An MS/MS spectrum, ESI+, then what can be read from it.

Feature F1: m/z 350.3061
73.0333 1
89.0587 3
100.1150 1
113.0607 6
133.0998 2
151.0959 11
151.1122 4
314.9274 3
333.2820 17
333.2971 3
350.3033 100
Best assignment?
Best ion formula, uncertain: C22H40NO2+. A better scan would help confirm this. Observed at 2.6 min.

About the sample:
Sample origin: Mus musculus
Time: 36 weeks of age
Treatment: high-fat diet (54% kcal lard)
Genotype: wild type
Material: sciatic nerve
Method: QTOF positive mode
Strain: BL6 (C57BL/6J)
Study: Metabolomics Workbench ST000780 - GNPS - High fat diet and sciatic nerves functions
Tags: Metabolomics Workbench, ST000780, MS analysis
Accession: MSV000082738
